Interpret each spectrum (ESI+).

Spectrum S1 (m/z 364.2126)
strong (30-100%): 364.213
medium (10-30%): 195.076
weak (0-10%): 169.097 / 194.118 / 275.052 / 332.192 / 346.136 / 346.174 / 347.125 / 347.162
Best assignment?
Ion formula probably C20H30NO5+. A better scan would help confirm this. Eluted at 3.0 min.

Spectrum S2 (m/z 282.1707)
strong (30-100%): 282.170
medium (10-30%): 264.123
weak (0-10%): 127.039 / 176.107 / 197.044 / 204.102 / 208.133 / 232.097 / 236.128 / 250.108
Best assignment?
C15H24NO4+; most likely C15H23NO4 as [M+H]+. No structure assigned. Eluted at 2.7 min.

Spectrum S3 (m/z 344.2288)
strong (30-100%): 89.060 [C4H9O2+] / 133.086 [C6H13O3+] / 327.202 [C14H31O8+ (NH3 lost)]
medium (10-30%): 177.112 [C8H17O4+]
weak (0-10%): 107.071 [C4H11O3+] / 130.086 / 309.099 / 309.136 / 327.111 / 344.225 [C14H34NO8+ precursor]
Annotation?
[M+NH4]+ of C14H30O8; probably heptaethylene glycol, OCCOCCOCCOCCOCCOCCOCCO or a near isomer. Confidence 0.90. Eluted at 3.1 min.
Structure candidates for C14H30O8 [M+NH4]+, most likely first: heptaethylene glycol, OCCOCCOCCOCCOCCOCCOCCO 0.14; something else 0.86

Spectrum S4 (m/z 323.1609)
strong (30-100%): 323.162 [C16H23N2O5+ precursor]
medium (10-30%): 291.134 [C15H19N2O4+ (CH4O lost)] / 305.150 [C16H21N2O4+ (H2O lost)]
weak (0-10%): 237.123 [C12H17N2O3+ (C4H6O2 lost)] / 245.130 / 263.139 [C14H19N2O3+ (C2H4O2 lost)] / 273.123 [C15H17N2O3+ (CH6O2 lost)] / 291.098 / 305.113 / 306.137
Which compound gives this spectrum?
Ion formula probably C16H23N2O5+. Confidence 0.81. Eluted at 3.0 min.

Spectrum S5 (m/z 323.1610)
strong (30-100%): 323.162 [C16H23N2O5+ precursor]
medium (10-30%): 206.105 [C11H14N2O2+•] / 305.113 / 305.150 [C16H21N2O4+ (H2O lost)]
weak (0-10%): 205.098 [C11H13N2O2+] / 207.113 [C11H15N2O2+] / 273.123 [C15H17N2O3+ (CH6O2 lost)] / 277.118 [C14H17N2O4+ (C2H6O lost)] / 291.098 / 291.134 [C15H19N2O4+ (CH4O lost)]
Best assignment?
Ion formula probably C16H23N2O5+. Confidence 0.88. Eluted at 2.8 min.

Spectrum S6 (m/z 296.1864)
strong (30-100%): 296.186 [C16H26NO4+ precursor]
weak (0-10%): 215.055 / 222.149 [C13H20NO2+ (C3H6O2 lost)] / 229.070 / 250.143 [C14H20NO3+ (C2H6O lost)] / 264.086 / 264.120 / 278.103 / 278.139 / 278.175 [C16H24NO3+ (H2O lost)]
What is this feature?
Ion formula probably C16H26NO4+. Confidence 0.56. Eluted at 3.1 min.

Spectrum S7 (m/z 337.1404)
strong (30-100%): 337.140 [C16H21N2O6+ precursor]
medium (10-30%): 319.129 [C16H19N2O5+ (H2O lost)]
weak (0-10%): 277.119 [C14H17N2O4+ (C2H4O2 lost)] / 287.103 [C15H15N2O4+ (CH6O2 lost)] / 291.134 [C15H19N2O4+ (CH2O2 lost)] / 293.149 [C15H21N2O4+ (CO2 lost)] / 305.114 [C15H17N2O5+ (CH4O lost)] / 305.150 / 319.167 / 320.114 [C16H18NO6+ (NH3 lost)]
Best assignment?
Ion formula probably C16H21N2O6+. Confidence 0.81. Eluted at 2.6 min.

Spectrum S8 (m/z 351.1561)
strong (30-100%): 351.156 [C17H23N2O6+ precursor]
medium (10-30%): 319.129 [C16H19N2O5+ (CH4O lost)] / 333.145 [C17H21N2O5+ (H2O lost)]
weak (0-10%): 202.107 [C9H16NO4+] / 291.133 [C15H19N2O4+ (C2H4O2 lost)] / 301.118 [C16H17N2O4+ (CH6O2 lost)] / 305.150 [C16H21N2O4+ (CH2O2 lost)] / 315.133 / 333.108 / 334.134
What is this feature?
C17H23N2O6+; most likely C17H22N2O6 as [M+H]+. No structure assigned. Confidence 0.84. Eluted at 2.6 min.
Structure candidates for C17H22N2O6 [M+H]+, most likely first: NC1C2C(CC(=O)O)OCC=C3CN4CCC1(C(=O)C(=O)O)C4CC32 0.12; something else 0.88

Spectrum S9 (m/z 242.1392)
strong (30-100%): 122.097 [C8H12N+] / 182.117 [C10H16NO2+ (C2H4O2 lost)] / 196.169 / 224.092 / 242.139 [C12H20NO4+ precursor]
medium (10-30%): 88.039 [C3H6NO2+] / 95.086 [C7H11+] / 150.091 [C9H12NO+ (C3H8O3 lost)] / 192.065 / 196.097 [C10H14NO3+ (C2H6O lost)]
Annotation?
Tentatively C=C(C)C1CNC(C(=O)OC)C1CC(=O)OC (C12H19NO4, [M+H]+). Likely class: Carboxylic acids and derivatives. Confidence 0.59. Eluted at 3.2 min.
Structure candidates for C12H19NO4 [M+H]+, most likely first: C=C(C)C1CNC(C(=O)OC)C1CC(=O)OC 0.59; something else 0.41

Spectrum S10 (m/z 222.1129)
strong (30-100%): 222.113 [C12H16NO3+ precursor]
medium (10-30%): 91.054 [C7H7+] / 204.102 [C12H14NO2+ (H2O lost)]
weak (0-10%): 58.065 [C3H8N+] / 105.070 [C8H9+] / 130.086 [C6H12NO2+ (C6H4O lost)] / 162.091 [C10H12NO+ (C2H4O2 lost)] / 176.107 [C11H14NO+ (CH2O2 lost)] / 190.086 [C11H12NO2+ (CH4O lost)] / 204.138
Annotation?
C12H16NO3+; most likely C12H15NO3 as [M+H]+. No structure assigned. Confidence 0.88. Eluted at 2.6 min.

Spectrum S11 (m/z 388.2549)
strong (30-100%): 89.060 [C4H9O2+] / 133.086 [C6H13O3+] / 371.228 [C16H35O9+ (NH3 lost)]
medium (10-30%): 177.112 [C8H17O4+] / 335.113 / 353.123
weak (0-10%): 86.097 / 307.118 / 325.129 / 371.133
What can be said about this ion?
Tentatively Octaethylene glycol, OCCOCCOCCOCCOCCOCCOCCOCCO (C16H34O9, [M+NH4]+). Confidence 0.60. Eluted at 3.3 min.
Structure candidates for C16H34O9 [M+NH4]+, most likely first: Octaethylene glycol, OCCOCCOCCOCCOCCOCCOCCOCCO 0.60; something else 0.40

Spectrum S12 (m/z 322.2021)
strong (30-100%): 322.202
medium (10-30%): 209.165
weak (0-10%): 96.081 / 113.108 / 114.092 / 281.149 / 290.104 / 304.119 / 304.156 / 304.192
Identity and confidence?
Ion formula probably C18H28NO4+. A better scan would help confirm this. Eluted at 3.4 min.

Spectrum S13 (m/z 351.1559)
strong (30-100%): 319.130 [C16H19N2O5+ (CH4O lost)] / 351.156 [C17H23N2O6+ precursor]
medium (10-30%): 151.075 [C9H11O2+] / 291.134 [C15H19N2O4+ (C2H4O2 lost)] / 333.144 [C17H21N2O5+ (H2O lost)] / 334.130 [C17H20NO6+ (NH3 lost)]
weak (0-10%): 273.122 / 301.118 [C16H17N2O4+ (CH6O2 lost)] / 319.166 / 333.105
Best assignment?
Ion formula probably C17H23N2O6+. A better scan would help confirm this. Confidence 0.81. Eluted at 3.4 min.

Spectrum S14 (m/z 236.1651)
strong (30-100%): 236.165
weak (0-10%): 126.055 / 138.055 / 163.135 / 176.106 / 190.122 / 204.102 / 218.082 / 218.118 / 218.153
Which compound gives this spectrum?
C14H22NO2+; most likely C14H21NO2 as [M+H]+. No structure assigned. Eluted at 2.8 min.

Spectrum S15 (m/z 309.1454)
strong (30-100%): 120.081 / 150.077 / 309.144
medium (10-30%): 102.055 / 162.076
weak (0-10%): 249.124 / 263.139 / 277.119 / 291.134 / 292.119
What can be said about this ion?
Ion formula probably C15H21N2O5+. Eluted at 3.3 min.

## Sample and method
Listed for the study as a whole: environmental samples, Synechococcus
Mass spectrometer: Q Exactive
Run details: method: positive mode, Q Exactive, MS2 DDA; material: marine DOM extract only
Dataset: DOM LCMS Interlab Ring Trial - Lab 2
Tags: Interlab DOM LCMS ring trial
MassIVE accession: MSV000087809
